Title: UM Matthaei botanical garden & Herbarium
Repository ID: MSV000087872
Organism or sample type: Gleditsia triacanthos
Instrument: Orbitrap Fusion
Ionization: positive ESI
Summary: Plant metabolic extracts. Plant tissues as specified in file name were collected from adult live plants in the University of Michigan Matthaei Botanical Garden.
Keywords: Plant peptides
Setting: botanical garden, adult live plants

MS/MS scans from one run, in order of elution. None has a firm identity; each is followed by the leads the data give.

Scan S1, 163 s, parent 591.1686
591.1686	999	C26H32NaO14+ precursor
429.1158	653	C20H22NaO9+
321.0581	129	C13H14NaO8+
249.0524	112	C14H10NaO3+
267.0614	80
185.0416	55	C6H10NaO5+
139.0389	32	C7H7O3+
421.0919	19
508.5765	18
499.2386	17
175.9508	17
515.8781	17
165.8958	15
Annotation?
Tentatively O=C(OCc1ccccc1)c1c(OC2OC(CO)C(O)C(O)C2O)cccc1OC1OC(CO)C(O)C(O)C1O or a related isomer (C26H32O14, [M+Na]+). Likely class: Organooxygen compounds. Confidence 0.51.
Candidates for C26H32O14 [M+Na]+, with the chance of each: O=C(OCc1ccccc1)c1c(OC2OC(CO)C(O)C(O)C2O)cccc1OC1OC(CO)C(O)C(O)C1O 0.14 | O=C(OCc1ccccc1)c1cccc(OC2OC(CO)C(O)C(O)C2O)c1OC1OC(CO)C(O)C(O)C1O 0.11 | other 0.75

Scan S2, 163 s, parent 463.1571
463.1575	999	C21H28NaO10+ precursor
205.0470	175	C9H10NaO4+
266.0763	102	C11H15NaO6+•
336.7609	48
336.7991	43
130.1199	21
217.1842	21
82.9175	16
What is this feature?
Ion formula probably C21H28NaO10+. Confidence 0.67.

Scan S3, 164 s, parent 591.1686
591.1682	999	C26H32NaO14+ precursor
429.1155	553	C20H22NaO9+
321.0577	153	C13H14NaO8+
249.0513	99
267.0633	78	C14H12NaO4+
185.0421	53	C6H10NaO5+
139.0388	34	C7H7O3+
385.1246	21
421.0908	17
132.0457	15
170.1533	15
What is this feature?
Tentatively O=C(OCc1ccccc1)c1c(OC2OC(CO)C(O)C(O)C2O)cccc1OC1OC(CO)C(O)C(O)C1O or a related isomer (C26H32O14, [M+Na]+). Confidence 0.51.
Candidates for C26H32O14 [M+Na]+, with the chance of each: O=C(OCc1ccccc1)c1c(OC2OC(CO)C(O)C(O)C2O)cccc1OC1OC(CO)C(O)C(O)C1O 0.14 | O=C(OCc1ccccc1)c1cccc(OC2OC(CO)C(O)C(O)C2O)c1OC1OC(CO)C(O)C(O)C1O 0.11 | other 0.75

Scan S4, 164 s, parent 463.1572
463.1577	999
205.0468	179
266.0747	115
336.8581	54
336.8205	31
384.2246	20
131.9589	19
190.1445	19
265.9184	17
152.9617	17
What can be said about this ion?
Composition C21H28NaO10+; not identified further. This scan alone may not settle the call.

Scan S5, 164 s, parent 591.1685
591.1682	999	C26H32NaO14+ precursor
429.1156	732	C20H22NaO9+
321.0574	176	C13H14NaO8+
249.0520	137	C14H10NaO3+
267.0630	101	C14H12NaO4+
185.0422	48	C6H10NaO5+
336.8271	45
336.8677	44
139.0391	39	C7H7O3+
421.0920	25
267.1131	19
317.9948	19
317.9578	17
215.0558	17
264.1254	16
Identity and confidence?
Tentatively O=C(OCc1ccccc1)c1c(OC2OC(CO)C(O)C(O)C2O)cccc1OC1OC(CO)C(O)C(O)C1O or a related isomer (C26H32O14, [M+Na]+). Likely class: Organooxygen compounds. Confidence 0.51.
Candidates for C26H32O14 [M+Na]+, with the chance of each: O=C(OCc1ccccc1)c1c(OC2OC(CO)C(O)C(O)C2O)cccc1OC1OC(CO)C(O)C(O)C1O 0.14 | O=C(OCc1ccccc1)c1cccc(OC2OC(CO)C(O)C(O)C2O)c1OC1OC(CO)C(O)C(O)C1O 0.11 | other 0.75

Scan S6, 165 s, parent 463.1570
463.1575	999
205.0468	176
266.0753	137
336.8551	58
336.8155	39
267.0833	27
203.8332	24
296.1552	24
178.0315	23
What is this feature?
Composition C21H28NaO10+; not identified further. This scan alone may not settle the call.

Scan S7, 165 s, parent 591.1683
591.1677	999	C26H32NaO14+ precursor
429.1155	607	C20H22NaO9+
321.0571	138
249.0524	113	C14H10NaO3+
267.0623	86	C14H12NaO4+
336.8036	39
185.0414	36	C6H10NaO5+
139.0390	32	C7H7O3+
336.7629	26
387.7865	17
267.0374	15
125.0499	14
257.0090	14
131.9960	14
272.8943	13
What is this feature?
Tentatively O=C(OCc1ccccc1)c1c(OC2OC(CO)C(O)C(O)C2O)cccc1OC1OC(CO)C(O)C(O)C1O or a related isomer (C26H32O14, [M+Na]+). Likely class: Organooxygen compounds. Confidence 0.51.
Candidates for C26H32O14 [M+Na]+, with the chance of each: O=C(OCc1ccccc1)c1c(OC2OC(CO)C(O)C(O)C2O)cccc1OC1OC(CO)C(O)C(O)C1O 0.14 | O=C(OCc1ccccc1)c1cccc(OC2OC(CO)C(O)C(O)C2O)c1OC1OC(CO)C(O)C(O)C1O 0.11 | other 0.75

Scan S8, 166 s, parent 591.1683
591.1682	999	C26H32NaO14+ precursor
429.1154	708	C20H22NaO9+
321.0575	138	C13H14NaO8+
249.0519	97	C14H10NaO3+
267.0626	91	C14H12NaO4+
185.0420	59	C6H10NaO5+
336.8521	48
421.0932	37	C23H17O8+
336.8140	30
385.1296	26
123.0440	25
411.1060	24
139.0387	24
551.7083	19
473.2068	18
301.0703	17
117.1592	15
What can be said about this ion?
Tentatively O=C(OCc1ccccc1)c1c(OC2OC(CO)C(O)C(O)C2O)cccc1OC1OC(CO)C(O)C(O)C1O or a related isomer (C26H32O14, [M+Na]+). Likely class: Organooxygen compounds. Confidence 0.51.
Candidates for C26H32O14 [M+Na]+, with the chance of each: O=C(OCc1ccccc1)c1c(OC2OC(CO)C(O)C(O)C2O)cccc1OC1OC(CO)C(O)C(O)C1O 0.14 | O=C(OCc1ccccc1)c1cccc(OC2OC(CO)C(O)C(O)C2O)c1OC1OC(CO)C(O)C(O)C1O 0.11 | other 0.75
